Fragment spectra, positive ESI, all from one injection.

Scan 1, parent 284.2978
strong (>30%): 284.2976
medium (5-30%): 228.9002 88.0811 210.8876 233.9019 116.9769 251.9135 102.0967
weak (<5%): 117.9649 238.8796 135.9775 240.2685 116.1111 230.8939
Likely inorganic or metal-containing ion. This scan alone may not settle the call. Confidence 0.78. RT 447 s.

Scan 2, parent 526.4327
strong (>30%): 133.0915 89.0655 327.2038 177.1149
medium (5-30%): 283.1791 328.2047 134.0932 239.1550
The ion is C27H60NO8+. This scan alone may not settle the call. Much of the strong signal is not assigned to this ion. RT 395 s.

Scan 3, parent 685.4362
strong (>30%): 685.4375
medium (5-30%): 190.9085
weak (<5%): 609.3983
Tentative composition C42H63NaO4P+. Another ion of the same compound would help confirm this. RT 503 s.

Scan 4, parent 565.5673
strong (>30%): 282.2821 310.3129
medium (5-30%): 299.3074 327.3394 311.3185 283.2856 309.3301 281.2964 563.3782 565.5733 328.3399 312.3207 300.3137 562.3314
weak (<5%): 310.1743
The ion is C36H73N2O2+. RT 493 s.

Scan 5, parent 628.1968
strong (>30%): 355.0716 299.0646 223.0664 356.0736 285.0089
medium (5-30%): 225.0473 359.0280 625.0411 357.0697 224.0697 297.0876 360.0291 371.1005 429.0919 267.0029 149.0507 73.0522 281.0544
Likely siloxane background ion. Confidence 0.95. RT 470 s.

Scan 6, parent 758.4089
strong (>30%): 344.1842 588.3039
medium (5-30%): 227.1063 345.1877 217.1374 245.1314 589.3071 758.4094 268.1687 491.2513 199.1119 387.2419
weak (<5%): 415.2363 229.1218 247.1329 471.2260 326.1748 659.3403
Likely formula C37H55N7O10 ([M+H]+, ion C37H56N7O10+). Likely class: Carboxylic acids and derivatives. Confidence 0.88. RT 210 s.
Peak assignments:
  758.4094 precursor
  268.1687 C18H22NO+
  247.1329 C15H19O3+
  245.1314 C19H17+
  229.1218 C15H17O2+
  227.1063 C15H15O2+
  199.1119 C14H15O+
Chance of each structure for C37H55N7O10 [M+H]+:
  CC(NC(=O)C(N)C(C)C)C(=O)N1CCCC1C(=O)NC(Cc1ccccc1)C(=O)N1CCCC1C(=O)NC(CCC(=O)O)C(=O)NC(C(=O)O)C(C)C (in silico) 0.22
  not listed 0.78

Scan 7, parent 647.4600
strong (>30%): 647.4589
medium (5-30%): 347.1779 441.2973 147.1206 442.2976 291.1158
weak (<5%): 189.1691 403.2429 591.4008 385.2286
Tentatively Irgafos 168, CC(C)(C)c1ccc(OP(Oc2ccc(C(C)(C)C)cc2C(C)(C)C)Oc2ccc(C(C)(C)C)cc2C(C)(C)C)c(C(C)(C)C)c1 (C42H63O3P, [M+H]+). Likely class: Benzene and substituted derivatives. Confidence 0.60. RT 422 s.
Peak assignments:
  647.4589 precursor
  591.4008 C38H56O3P+ (loss of C4H8)
  403.2429 C24H36O3P+
Chance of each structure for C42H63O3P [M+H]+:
  Irgafos 168, CC(C)(C)c1ccc(OP(Oc2ccc(C(C)(C)C)cc2C(C)(C)C)Oc2ccc(C(C)(C)C)cc2C(C)(C)C)c(C(C)(C)C)c1 0.60
  tris(3,5-ditert-butylphenyl) phosphite, CC(C)(C)c1cc(OP(Oc2cc(C(C)(C)C)cc(C(C)(C)C)c2)Oc2cc(C(C)(C)C)cc(C(C)(C)C)c2)cc(C(C)(C)C)c1 0.04
  not listed 0.36

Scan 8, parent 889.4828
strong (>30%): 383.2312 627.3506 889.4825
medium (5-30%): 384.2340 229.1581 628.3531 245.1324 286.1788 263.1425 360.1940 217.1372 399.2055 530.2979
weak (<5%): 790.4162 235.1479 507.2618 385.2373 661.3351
[M+H]+ of C46H64N8O10; a weak lead is CCC(C)C(NC(=O)C1CCCN1C(=O)CNC(=O)C1CCCN1C(=O)C(Cc1ccccc1)NC(=O)C1CCCN1C(=O)C(Cc1ccc(O)cc1)NC(=O)C(N)C(C)C)C(=O)O or something close to it. Likely class: Carboxylic acids and derivatives. Confidence 0.51. RT 229 s.
Peak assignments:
  889.4825 precursor
  263.1425 C19H19O+
  229.1581 C16H21O+
Chance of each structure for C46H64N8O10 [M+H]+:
  CCC(C)C(NC(=O)C1CCCN1C(=O)CNC(=O)C1CCCN1C(=O)C(Cc1ccccc1)NC(=O)C1CCCN1C(=O)C(Cc1ccc(O)cc1)NC(=O)C(N)C(C)C)C(=O)O 0.38
  not listed 0.62

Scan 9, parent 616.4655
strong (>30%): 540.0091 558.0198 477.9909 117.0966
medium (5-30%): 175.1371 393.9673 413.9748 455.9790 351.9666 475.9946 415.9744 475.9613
The ion is C30H66NO11+. This scan alone may not settle the call. Much of the strong signal is not assigned to this ion. RT 295 s.

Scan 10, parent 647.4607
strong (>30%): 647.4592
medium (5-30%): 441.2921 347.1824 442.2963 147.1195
[M+H]+ of C42H63O3P; a weak lead is Irgafos 168, CC(C)(C)c1ccc(OP(Oc2ccc(C(C)(C)C)cc2C(C)(C)C)Oc2ccc(C(C)(C)C)cc2C(C)(C)C)c(C(C)(C)C)c1 or something close to it. Confidence 0.63. RT 411 s.
Peak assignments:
  647.4592 precursor
  347.1824 C27H23+
Chance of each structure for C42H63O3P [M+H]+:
  Irgafos 168, CC(C)(C)c1ccc(OP(Oc2ccc(C(C)(C)C)cc2C(C)(C)C)Oc2ccc(C(C)(C)C)cc2C(C)(C)C)c(C(C)(C)C)c1 0.38
  tris(2,6-ditert-butylphenyl) phosphite, CC(C)(C)c1cccc(C(C)(C)C)c1OP(Oc1c(C(C)(C)C)cccc1C(C)(C)C)Oc1c(C(C)(C)C)cccc1C(C)(C)C 0.03
  tris(2,5-ditert-butylphenyl) phosphite, CC(C)(C)c1ccc(C(C)(C)C)c(OP(Oc2cc(C(C)(C)C)ccc2C(C)(C)C)Oc2cc(C(C)(C)C)ccc2C(C)(C)C)c1 0.03
  not listed 0.56

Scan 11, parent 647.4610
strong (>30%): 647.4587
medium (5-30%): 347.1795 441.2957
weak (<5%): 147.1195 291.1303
Tentative composition C42H64O3P+. Likely class: Benzene and substituted derivatives. Confidence 0.78. RT 407 s.
Chance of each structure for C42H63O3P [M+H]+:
  Irgafos 168, CC(C)(C)c1ccc(OP(Oc2ccc(C(C)(C)C)cc2C(C)(C)C)Oc2ccc(C(C)(C)C)cc2C(C)(C)C)c(C(C)(C)C)c1 0.10
  tris(4-octylphenyl) phosphite, CCCCCCCCc1ccc(OP(Oc2ccc(CCCCCCCC)cc2)Oc2ccc(CCCCCCCC)cc2)cc1 0.07
  CC(C)(C)c1cc(P(c2cc(C(C)(C)C)c(O)c(C(C)(C)C)c2)c2cc(C(C)(C)C)c(O)c(C(C)(C)C)c2)cc(C(C)(C)C)c1O 0.05
  tris(3,5-ditert-butylphenyl) phosphite, CC(C)(C)c1cc(OP(Oc2cc(C(C)(C)C)cc(C(C)(C)C)c2)Oc2cc(C(C)(C)C)cc(C(C)(C)C)c2)cc(C(C)(C)C)c1 0.03
  not listed 0.75

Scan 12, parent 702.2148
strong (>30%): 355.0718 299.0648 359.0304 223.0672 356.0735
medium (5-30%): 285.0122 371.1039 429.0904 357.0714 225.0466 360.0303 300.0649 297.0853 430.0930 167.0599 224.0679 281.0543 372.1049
Likely siloxane background ion. Confidence 0.95. RT 484 s.

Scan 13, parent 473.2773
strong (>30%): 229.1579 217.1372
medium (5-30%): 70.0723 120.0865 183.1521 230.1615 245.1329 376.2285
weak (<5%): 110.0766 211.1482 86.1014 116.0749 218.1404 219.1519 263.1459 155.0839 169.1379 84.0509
Likely formula C25H36N4O5 ([M+H]+, ion C25H37N4O5+). Likely class: Polypeptides. This scan alone may not settle the call. Confidence 0.93. RT 212 s.
Peak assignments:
  245.1329 C19H17+
  229.1579 C16H21O+
  211.1482 C16H19+
Chance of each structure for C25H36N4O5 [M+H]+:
  CCC(C)C(NC(=O)C1CCCN1C(=O)C(Cc1ccccc1)NC(=O)C1CCCN1)C(=O)O (in silico) 0.17
  CC(C)CC(NC(=O)C1CCCN1C(=O)C(Cc1ccccc1)NC(=O)C1CCCN1)C(=O)O (in silico) 0.03
  not listed 0.80

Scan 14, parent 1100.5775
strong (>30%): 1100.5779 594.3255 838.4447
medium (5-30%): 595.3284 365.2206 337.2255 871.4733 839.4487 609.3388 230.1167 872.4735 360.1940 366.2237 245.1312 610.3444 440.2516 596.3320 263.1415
The ion is C55H78N11O13+. Likely class: Carboxylic acids and derivatives. Confidence 0.98. RT 220 s.

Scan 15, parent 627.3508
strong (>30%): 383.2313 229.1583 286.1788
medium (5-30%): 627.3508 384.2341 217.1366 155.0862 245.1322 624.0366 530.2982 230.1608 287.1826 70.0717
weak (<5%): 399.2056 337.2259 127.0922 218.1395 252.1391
[M+H]+ of C32H46N6O7; probably Isoleucine, L-prolyl-phenylalanyl-prolylglycyl-prolyl-, CCC(C)C(NC(=O)C1CCCN1C(=O)CNC(=O)C1CCCN1C(=O)C(Cc1ccccc1)NC(=O)C1CCCN1)C(=O)O or a near isomer. Likely class: Polypeptides. Confidence 0.70. RT 210 s.
Peak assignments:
  627.3508 precursor
  530.2982 C27H40N5O6+ (loss of C5H7NO)
  399.2056 C21H27N4O4+
  252.1391 C17H18NO+
  245.1322 C19H17+
  229.1583 C16H21O+
  155.0862 C12H11+
Chance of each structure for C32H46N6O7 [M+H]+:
  Isoleucine, L-prolyl-phenylalanyl-prolylglycyl-prolyl-, CCC(C)C(NC(=O)C1CCCN1C(=O)CNC(=O)C1CCCN1C(=O)C(Cc1ccccc1)NC(=O)C1CCCN1)C(=O)O 0.70
  CC(C)CC(NC(=O)C1CCCN1C(=O)CNC(=O)C1CCCN1C(=O)C(Cc1ccccc1)NC(=O)C1CCCN1)C(=O)O (in silico) 0.03
  not listed 0.27

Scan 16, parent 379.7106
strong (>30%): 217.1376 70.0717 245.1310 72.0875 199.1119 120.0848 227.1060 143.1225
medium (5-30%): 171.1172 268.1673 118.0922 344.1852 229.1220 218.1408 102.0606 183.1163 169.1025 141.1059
No confident formula. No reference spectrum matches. RT 212 s.

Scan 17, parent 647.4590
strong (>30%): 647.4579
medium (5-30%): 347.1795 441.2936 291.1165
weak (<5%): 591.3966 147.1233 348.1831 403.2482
Tentatively Irgafos 168, CC(C)(C)c1ccc(OP(Oc2ccc(C(C)(C)C)cc2C(C)(C)C)Oc2ccc(C(C)(C)C)cc2C(C)(C)C)c(C(C)(C)C)c1 (C42H63O3P, [M+H]+). This scan alone may not settle the call. Confidence 0.53. RT 423 s.
Peak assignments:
  647.4579 precursor
  591.3966 C38H56O3P+ (loss of C4H8)
Chance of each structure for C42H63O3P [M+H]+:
  Irgafos 168, CC(C)(C)c1ccc(OP(Oc2ccc(C(C)(C)C)cc2C(C)(C)C)Oc2ccc(C(C)(C)C)cc2C(C)(C)C)c(C(C)(C)C)c1 0.53
  tris(2,6-ditert-butylphenyl) phosphite, CC(C)(C)c1cccc(C(C)(C)C)c1OP(Oc1c(C(C)(C)C)cccc1C(C)(C)C)Oc1c(C(C)(C)C)cccc1C(C)(C)C 0.04
  tris(2,5-dibutylphenyl) phosphite, CCCCc1ccc(CCCC)c(OP(Oc2cc(CCCC)ccc2CCCC)Oc2cc(CCCC)ccc2CCCC)c1 0.04
  not listed 0.39

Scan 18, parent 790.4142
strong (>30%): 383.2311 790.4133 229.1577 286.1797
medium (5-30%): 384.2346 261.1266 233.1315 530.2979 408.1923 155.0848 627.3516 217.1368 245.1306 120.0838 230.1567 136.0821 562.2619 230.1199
[M+H]+ of C41H55N7O9; probably CCC(C)C(NC(=O)C1CCCN1C(=O)CNC(=O)C1CCCN1C(=O)C(Cc1ccccc1)NC(=O)C1CCCN1C(=O)C(N)Cc1ccc(O)cc1)C(=O)O or a near isomer. Confidence 0.71. RT 223 s.
Peak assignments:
  790.4133 precursor
  261.1266 C19H17O+
  245.1306 C14H17N2O2+
  233.1315 C18H17+
  155.0848 C12H11+
Chance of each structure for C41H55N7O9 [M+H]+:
  CCC(C)C(NC(=O)C1CCCN1C(=O)CNC(=O)C1CCCN1C(=O)C(Cc1ccccc1)NC(=O)C1CCCN1C(=O)C(N)Cc1ccc(O)cc1)C(=O)O 0.71
  not listed 0.29

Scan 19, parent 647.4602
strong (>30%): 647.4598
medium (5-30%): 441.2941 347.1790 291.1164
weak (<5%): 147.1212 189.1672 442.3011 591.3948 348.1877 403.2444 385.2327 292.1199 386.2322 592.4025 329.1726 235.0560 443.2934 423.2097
Tentatively Irgafos 168, CC(C)(C)c1ccc(OP(Oc2ccc(C(C)(C)C)cc2C(C)(C)C)Oc2ccc(C(C)(C)C)cc2C(C)(C)C)c(C(C)(C)C)c1 (C42H63O3P, [M+H]+). Likely class: Benzene and substituted derivatives. Confidence 0.60. RT 460 s.
Peak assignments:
  647.4598 precursor
  591.3948 C38H56O3P+ (loss of C4H8)
  423.2097 C26H32O3P+
Chance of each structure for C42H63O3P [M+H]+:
  Irgafos 168, CC(C)(C)c1ccc(OP(Oc2ccc(C(C)(C)C)cc2C(C)(C)C)Oc2ccc(C(C)(C)C)cc2C(C)(C)C)c(C(C)(C)C)c1 0.60
  tris(3,5-ditert-butylphenyl) phosphite, CC(C)(C)c1cc(OP(Oc2cc(C(C)(C)C)cc(C(C)(C)C)c2)Oc2cc(C(C)(C)C)cc(C(C)(C)C)c2)cc(C(C)(C)C)c1 0.04
  not listed 0.36

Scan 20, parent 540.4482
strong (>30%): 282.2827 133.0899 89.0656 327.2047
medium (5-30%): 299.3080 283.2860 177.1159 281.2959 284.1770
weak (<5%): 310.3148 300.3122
Tentative composition C28H62NO8+. Much of the strong signal is not assigned to this ion. RT 414 s.

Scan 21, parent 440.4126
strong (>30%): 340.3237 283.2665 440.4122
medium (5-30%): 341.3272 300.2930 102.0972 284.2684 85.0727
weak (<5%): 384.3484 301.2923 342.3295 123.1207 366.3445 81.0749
The ion is C27H54NO3+. This scan alone may not settle the call. RT 358 s.

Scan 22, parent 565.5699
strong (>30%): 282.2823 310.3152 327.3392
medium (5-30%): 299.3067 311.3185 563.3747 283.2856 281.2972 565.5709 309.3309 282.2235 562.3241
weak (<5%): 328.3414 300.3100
The ion is C36H73N2O2+. This scan alone may not settle the call. Much of the strong signal is not assigned to this ion. RT 491 s.

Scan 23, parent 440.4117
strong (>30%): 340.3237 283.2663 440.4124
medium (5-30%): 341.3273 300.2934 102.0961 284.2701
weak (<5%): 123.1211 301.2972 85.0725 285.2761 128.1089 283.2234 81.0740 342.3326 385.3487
The ion is C27H54NO3+. This scan alone may not settle the call. RT 355 s.

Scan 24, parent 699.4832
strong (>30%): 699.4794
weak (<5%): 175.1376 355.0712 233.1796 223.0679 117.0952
Likely siloxane background ion. This scan alone may not settle the call. Confidence 0.88. RT 443 s.

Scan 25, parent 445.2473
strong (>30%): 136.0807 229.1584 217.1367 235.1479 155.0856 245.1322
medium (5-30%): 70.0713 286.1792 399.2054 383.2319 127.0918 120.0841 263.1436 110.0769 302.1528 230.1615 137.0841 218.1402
Neutral losses: C2H6O to 399.2054. No confident formula. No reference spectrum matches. RT 230 s.

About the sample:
Organism or sample type: Staphylococcus aureus
Instrument: maXis
Preparation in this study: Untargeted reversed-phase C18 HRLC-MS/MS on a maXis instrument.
Medium: CA-MHB
Method: RP-C18 untargeted HRLC-MS/MS, maXis
Study: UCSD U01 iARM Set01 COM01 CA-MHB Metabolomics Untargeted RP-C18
Keywords: UCSD U01
Repository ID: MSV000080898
